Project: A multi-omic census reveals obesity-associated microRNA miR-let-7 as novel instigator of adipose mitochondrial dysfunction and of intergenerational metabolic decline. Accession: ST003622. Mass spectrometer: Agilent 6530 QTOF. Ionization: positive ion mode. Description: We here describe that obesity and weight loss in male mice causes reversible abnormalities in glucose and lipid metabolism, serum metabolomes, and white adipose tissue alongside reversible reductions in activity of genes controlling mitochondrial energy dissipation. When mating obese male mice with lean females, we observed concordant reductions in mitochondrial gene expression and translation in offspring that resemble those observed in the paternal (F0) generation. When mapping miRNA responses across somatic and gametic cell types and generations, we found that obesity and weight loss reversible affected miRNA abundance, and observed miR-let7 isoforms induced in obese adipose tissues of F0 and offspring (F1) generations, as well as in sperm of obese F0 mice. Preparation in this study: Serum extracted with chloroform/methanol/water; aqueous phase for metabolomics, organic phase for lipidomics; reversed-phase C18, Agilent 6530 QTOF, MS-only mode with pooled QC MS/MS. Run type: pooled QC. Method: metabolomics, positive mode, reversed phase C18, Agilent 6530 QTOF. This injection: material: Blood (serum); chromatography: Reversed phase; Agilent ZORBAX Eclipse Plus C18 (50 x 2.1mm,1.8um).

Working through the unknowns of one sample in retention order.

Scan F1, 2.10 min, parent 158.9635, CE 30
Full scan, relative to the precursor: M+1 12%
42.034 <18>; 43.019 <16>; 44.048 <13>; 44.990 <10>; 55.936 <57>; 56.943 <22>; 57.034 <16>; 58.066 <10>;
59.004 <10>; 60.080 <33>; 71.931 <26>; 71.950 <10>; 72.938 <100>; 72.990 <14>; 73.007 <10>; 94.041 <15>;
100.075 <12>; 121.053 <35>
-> Formula: undetermined. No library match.

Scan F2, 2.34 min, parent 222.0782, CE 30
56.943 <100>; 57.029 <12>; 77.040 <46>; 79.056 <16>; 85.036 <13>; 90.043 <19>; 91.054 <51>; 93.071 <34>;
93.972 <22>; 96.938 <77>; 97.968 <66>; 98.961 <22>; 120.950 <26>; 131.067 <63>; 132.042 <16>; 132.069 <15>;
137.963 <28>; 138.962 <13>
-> By mass alone: 93.071 C7H9+, 91.054 C7H7+, 77.040 C6H5+. Often a marker: 91.054 (benzyl or tropylium); isomers are possible. Formula: undetermined. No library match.

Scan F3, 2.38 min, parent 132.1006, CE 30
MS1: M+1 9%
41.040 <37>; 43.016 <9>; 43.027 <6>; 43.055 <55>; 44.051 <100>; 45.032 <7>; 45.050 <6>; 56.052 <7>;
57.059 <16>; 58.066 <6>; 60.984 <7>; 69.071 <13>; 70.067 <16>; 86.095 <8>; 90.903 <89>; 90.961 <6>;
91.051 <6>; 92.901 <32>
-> Best ion formula, uncertain: C6H14NO2+. This spectrum alone may not be enough to confirm it.

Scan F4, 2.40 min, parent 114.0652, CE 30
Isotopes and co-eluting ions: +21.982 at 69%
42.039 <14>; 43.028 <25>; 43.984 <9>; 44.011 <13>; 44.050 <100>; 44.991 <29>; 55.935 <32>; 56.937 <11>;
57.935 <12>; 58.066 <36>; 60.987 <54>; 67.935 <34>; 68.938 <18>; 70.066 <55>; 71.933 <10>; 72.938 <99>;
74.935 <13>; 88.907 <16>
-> By mass alone: 70.066 C4H8N+, 58.066 C3H8N+, 44.050 C2H6N+. Often a marker: 70.066 (proline immonium); isomers are possible. Formula: undetermined. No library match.

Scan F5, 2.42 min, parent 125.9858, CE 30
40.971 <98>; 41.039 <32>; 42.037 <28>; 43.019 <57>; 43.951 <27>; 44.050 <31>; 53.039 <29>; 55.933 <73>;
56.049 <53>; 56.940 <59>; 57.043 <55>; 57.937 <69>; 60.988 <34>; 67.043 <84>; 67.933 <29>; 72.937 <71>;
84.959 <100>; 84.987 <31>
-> Formula: undetermined. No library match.

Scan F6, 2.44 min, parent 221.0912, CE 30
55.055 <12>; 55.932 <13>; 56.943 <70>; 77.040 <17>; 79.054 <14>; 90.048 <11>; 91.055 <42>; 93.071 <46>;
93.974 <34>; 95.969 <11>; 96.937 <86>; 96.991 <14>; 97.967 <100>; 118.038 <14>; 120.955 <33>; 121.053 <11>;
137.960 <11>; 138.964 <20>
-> By mass alone: 91.055 C7H7+, 79.054 C6H7+, 55.055 C4H7+. Often a marker: 91.055 (benzyl or tropylium); isomers are possible. Formula: undetermined. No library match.

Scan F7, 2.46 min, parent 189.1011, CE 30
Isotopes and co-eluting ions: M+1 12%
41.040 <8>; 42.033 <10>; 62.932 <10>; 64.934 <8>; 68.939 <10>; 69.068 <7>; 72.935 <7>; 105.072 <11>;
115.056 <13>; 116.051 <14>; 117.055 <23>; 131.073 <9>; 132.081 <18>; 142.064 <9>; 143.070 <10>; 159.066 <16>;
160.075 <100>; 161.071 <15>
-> Precursor loses C2H4 to 161.071. Candidate ion formulas, none certain: C11H13N2O+ (score 0.70, explains 37%). If right, neutral C11H12N2O, [M+H]+. Under C11H13N2O+: main product ions: 161.071 C9H9N2O+, 160.075 C10H10NO+, 132.081 C9H10N+, 42.033 C2H4N+, 41.040 C3H5+. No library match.

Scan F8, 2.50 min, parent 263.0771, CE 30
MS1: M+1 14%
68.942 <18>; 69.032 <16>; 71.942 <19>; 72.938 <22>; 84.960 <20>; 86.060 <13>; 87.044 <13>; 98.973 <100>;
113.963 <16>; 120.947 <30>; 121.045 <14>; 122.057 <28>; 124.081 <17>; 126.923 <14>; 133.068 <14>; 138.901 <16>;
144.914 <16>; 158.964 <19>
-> By mass alone: 87.044 C4H7O2+, 86.060 C4H8NO+. Formula: undetermined. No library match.

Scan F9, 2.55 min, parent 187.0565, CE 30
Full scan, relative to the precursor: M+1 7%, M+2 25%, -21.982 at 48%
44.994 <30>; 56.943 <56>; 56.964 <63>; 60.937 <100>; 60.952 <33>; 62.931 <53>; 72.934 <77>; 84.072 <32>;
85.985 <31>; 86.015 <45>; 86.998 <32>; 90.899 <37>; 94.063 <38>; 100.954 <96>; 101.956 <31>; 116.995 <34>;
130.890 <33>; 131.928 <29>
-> Formula: undetermined. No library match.

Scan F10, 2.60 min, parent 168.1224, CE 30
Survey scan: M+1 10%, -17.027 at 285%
44.991 <5>; 45.034 <100> [C2H5O+]; 46.039 <5>; 60.986 <5>; 68.980 <3>; 71.929 <15>; 72.938 <10>; 84.959 <4>;
88.980 <8>
-> Tentatively Triethylene glycol, OCCOCCOCCO (C6H14O4, [M+NH4]+). Another ion of the same compound would help confirm this. Estimated probability 0.63.

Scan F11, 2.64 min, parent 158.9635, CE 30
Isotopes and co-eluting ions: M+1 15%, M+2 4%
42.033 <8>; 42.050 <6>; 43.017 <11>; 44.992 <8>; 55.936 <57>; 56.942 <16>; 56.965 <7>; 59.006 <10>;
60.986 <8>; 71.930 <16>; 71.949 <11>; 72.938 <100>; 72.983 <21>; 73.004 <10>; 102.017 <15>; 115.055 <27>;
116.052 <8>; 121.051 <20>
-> Formula: undetermined. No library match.

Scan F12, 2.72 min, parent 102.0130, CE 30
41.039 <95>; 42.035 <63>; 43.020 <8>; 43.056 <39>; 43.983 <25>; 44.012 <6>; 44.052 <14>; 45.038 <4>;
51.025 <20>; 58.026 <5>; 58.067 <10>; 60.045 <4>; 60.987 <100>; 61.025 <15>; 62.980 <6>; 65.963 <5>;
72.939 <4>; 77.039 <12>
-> By mass alone: 42.035 C2H4N+, 41.039 C3H5+. Formula: undetermined. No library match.

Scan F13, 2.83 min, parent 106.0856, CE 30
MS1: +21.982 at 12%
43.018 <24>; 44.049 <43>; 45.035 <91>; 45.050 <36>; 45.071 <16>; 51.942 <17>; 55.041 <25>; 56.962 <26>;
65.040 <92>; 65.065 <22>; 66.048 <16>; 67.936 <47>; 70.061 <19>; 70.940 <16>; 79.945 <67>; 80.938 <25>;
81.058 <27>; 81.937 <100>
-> Best ion formula, uncertain: C4H12NO2+. Some main peaks are unassigned, so the spectrum may be mixed.

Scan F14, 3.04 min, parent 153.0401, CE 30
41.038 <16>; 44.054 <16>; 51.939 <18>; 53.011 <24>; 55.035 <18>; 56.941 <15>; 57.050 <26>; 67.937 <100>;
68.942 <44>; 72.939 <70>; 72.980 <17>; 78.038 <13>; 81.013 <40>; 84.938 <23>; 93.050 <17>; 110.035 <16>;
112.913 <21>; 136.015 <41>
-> Best ion formula, uncertain: C5H5N4O2+. Some main peaks are unassigned, so the spectrum may be mixed.

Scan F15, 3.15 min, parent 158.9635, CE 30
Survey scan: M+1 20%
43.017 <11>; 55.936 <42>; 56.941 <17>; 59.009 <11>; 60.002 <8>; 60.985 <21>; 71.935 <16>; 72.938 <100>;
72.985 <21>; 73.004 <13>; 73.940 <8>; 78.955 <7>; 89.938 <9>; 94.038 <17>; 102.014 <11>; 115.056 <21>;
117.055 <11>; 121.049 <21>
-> Formula: undetermined. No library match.

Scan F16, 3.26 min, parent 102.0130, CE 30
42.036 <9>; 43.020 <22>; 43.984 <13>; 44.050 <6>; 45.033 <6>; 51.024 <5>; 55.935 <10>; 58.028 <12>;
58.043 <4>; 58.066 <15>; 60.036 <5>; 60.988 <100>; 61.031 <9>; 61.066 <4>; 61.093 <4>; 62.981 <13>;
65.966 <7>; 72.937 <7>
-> Formula: undetermined. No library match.

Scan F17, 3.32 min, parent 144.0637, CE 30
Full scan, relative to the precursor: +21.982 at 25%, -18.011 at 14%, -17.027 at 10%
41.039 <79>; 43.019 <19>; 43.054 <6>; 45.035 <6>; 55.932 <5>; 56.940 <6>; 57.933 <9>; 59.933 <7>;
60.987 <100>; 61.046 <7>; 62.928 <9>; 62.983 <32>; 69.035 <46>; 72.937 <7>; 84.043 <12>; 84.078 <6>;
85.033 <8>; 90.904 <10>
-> Precursor loses C2H4O2 to 84.043. By mass alone: 45.035 C2H5O+, 43.054 C3H7+. Formula: undetermined. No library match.

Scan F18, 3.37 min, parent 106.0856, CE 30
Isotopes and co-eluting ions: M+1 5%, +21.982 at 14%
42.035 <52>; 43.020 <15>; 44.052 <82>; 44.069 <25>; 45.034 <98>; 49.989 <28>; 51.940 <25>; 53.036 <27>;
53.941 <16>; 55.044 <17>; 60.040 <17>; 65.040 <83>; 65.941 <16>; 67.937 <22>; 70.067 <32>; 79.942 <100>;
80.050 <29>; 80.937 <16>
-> Best ion formula, uncertain: C4H12NO2+. Some main peaks are unassigned, so the spectrum may be mixed.

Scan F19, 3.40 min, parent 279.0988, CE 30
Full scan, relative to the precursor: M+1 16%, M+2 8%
41.040 <5>; 56.050 <48> [C3H6N+]; 57.053 <4>; 61.012 <37> [C2H5S+]; 74.023 <4>; 84.045 <100> [C4H6NO+]; 84.121 <5>; 85.044 <10>;
87.025 <6> [C4H7S+]; 102.056 <9> [C4H8NO2+]; 104.053 <18> [C4H10NS+]; 122.059 <6> [C7H8NO+]; 133.032 <15> [C5H9O2S+]; 168.067 <6>
-> Likely gamma-Glutamylmethionine, CSCCC(NC(=O)CCC(N)C(=O)O)C(=O)O or a close isomer (C10H18N2O5S, [M+H]+). Estimated probability 0.71.
Ranked candidates for C10H18N2O5S [M+H]+: gamma-Glutamylmethionine, CSCCC(NC(=O)CCC(N)C(=O)O)C(=O)O (0.36); not listed (0.64)

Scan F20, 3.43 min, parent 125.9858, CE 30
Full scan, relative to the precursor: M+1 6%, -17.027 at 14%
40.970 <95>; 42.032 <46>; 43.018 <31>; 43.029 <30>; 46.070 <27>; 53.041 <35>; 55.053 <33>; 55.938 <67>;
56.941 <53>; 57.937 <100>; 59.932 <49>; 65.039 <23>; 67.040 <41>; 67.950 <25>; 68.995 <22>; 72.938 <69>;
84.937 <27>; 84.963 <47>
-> Formula: undetermined. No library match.

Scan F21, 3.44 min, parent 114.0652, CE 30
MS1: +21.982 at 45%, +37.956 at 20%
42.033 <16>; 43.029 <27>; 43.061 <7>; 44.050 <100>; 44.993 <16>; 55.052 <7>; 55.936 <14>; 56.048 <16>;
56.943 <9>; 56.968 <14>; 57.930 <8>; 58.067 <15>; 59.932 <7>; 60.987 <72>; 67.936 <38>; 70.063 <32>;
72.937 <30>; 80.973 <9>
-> Best ion formula, uncertain: C4H8N3O+. Some main peaks are unassigned, so the spectrum may be mixed.

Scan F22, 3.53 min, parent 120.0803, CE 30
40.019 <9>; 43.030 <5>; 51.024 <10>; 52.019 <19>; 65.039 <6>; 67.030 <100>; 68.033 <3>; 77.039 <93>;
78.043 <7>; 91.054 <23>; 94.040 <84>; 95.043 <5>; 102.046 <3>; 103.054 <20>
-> Ion formula C8H10N+; adduct and structure open. Some main peaks are unassigned, so the spectrum may be mixed.

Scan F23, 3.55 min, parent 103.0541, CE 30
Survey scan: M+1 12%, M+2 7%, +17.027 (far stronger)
42.037 <6>; 44.050 <8>; 45.036 <11>; 49.990 <5>; 51.024 <100> [C4H3+]; 51.081 <4>; 52.025 <4>; 58.066 <5>;
62.984 <5>; 74.013 <4>; 77.039 <56> [C6H5+]; 78.044 <3>
-> Ion formula C8H7+; adduct and structure open. A better scan would help confirm this. Estimated probability 0.97.

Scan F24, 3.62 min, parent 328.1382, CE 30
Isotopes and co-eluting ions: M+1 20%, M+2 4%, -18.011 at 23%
69.033 <30> [C4H5O+]; 85.024 <16>; 87.038 <28>; 91.054 <44> [C7H7+]; 97.028 <31> [C5H5O2+]; 103.051 <19>; 120.080 <100> [C8H10N+]; 130.069 <16>;
132.081 <89> [C9H10N+]; 134.094 <16>; 143.055 <19>; 144.082 <18> [C10H10N+]; 166.082 <17>; 172.864 <22>; 198.090 <21> [C13H12NO+]; 246.109 <25>;
264.120 <50>; 292.118 <16> [C15H18NO5+]
-> Best ion formula, uncertain: C15H22NO7+. This spectrum alone may not be enough to confirm it. Estimated probability 0.80.

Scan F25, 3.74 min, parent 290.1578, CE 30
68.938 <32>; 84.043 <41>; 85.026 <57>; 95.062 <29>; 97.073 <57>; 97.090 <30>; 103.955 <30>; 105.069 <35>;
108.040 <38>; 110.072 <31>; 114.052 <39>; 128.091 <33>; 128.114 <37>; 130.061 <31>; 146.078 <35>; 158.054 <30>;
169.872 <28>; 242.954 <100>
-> Best ion formula, uncertain: C13H24NO6+. This spectrum alone may not be enough to confirm it. Some main peaks are unassigned, so the spectrum may be mixed.
